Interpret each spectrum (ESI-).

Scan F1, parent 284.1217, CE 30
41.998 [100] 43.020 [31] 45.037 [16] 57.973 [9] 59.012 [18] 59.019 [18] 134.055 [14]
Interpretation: By mass alone: 59.012 C2H3O2-, 43.020 C2H3O-. Elutes at 150 s.

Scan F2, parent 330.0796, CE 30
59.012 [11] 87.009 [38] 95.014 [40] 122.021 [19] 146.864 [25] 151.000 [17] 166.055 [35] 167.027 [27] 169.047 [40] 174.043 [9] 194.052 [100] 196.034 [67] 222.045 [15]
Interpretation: By mass alone: 87.009 C3H3O3-, 59.012 C2H3O2-. Elutes at 148 s.

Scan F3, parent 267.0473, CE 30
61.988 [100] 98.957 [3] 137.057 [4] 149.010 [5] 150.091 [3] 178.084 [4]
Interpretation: Formula candidates: C8H15N2O4S2-, score 0.29. The spectrum may be mixed. Elutes at 144 s.

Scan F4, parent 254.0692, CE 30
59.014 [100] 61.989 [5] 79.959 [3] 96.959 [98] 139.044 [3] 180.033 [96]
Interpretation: Formula candidates: C8H16NO6S-, score 0.83. The first would be C8H17NO6S as [M-H]-. Under C8H16NO6S-: fragments: 180.033 C5H10NO4S-, 96.959 HO4S-, 59.014 C2H3O2-. Elutes at 145 s.

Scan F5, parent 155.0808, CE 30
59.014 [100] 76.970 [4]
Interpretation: The ion is C7H11N2O2-. Elutes at 145 s.
Peak assignments: 59.014 C2H3O2- (C5H8N2 lost)

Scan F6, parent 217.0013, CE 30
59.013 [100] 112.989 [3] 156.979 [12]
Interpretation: Precursor loses C2H4O2 to 156.979. By mass alone: 59.013 C2H3O2-. Formula candidates: C6H6N2O5P-, score 0.20. Elutes at 144 s.

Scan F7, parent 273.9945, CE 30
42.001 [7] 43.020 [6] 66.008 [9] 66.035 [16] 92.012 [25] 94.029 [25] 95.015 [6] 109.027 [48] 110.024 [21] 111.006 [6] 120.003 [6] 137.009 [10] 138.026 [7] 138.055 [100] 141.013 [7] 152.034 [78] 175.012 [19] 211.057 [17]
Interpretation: Formula candidates: C8H8N3O4S2-, score 0.53. The first would be C8H9N3O4S2 as [M-H]-. Under C8H8N3O4S2-: main product ions: 152.034 C7H6NO3-, 141.013 C5H5N2OS-, 138.055 C7H8NO2-, 110.024 C5H4NO2-, 95.015 C5H3O2-, 94.029 C5H4NO-, 66.035 C4H4N-, 43.020 C2H3O-. The spectrum may be mixed. Elutes at 147 s.

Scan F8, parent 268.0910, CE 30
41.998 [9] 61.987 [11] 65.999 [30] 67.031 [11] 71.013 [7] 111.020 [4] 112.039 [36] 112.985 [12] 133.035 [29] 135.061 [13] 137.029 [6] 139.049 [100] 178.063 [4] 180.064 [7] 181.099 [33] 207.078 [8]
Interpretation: The ion is C11H14N3O5-. A better scan would help confirm this. Elutes at 149 s.
Peak assignments: 207.078 C10H11N2O3- (CH3NO2 lost) | 181.099 C9H13N2O2- (C2HNO3 lost) | 180.064 C4H10N3O5- (C7H4 lost) | 112.039 C5H6NO2- (C6H8N2O3 lost) | 111.020 C4H3N2O2- (C7H11NO3 lost) | 71.013 C3H3O2- (C8H11N3O3 lost) | 67.031 C3H3N2- | 65.999 C3NO- | 41.998 CNO-

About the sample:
MS platform: ABI Sciex 6600 TripleTOF
Run type: pooled QC
Method: HILIC, negative mode
This injection: material: Holobiont; chromatography: HILIC; ACQUITY UPLC BEH Amide (100 x 2.1mm,1.7um); sample source: holobiont
Study: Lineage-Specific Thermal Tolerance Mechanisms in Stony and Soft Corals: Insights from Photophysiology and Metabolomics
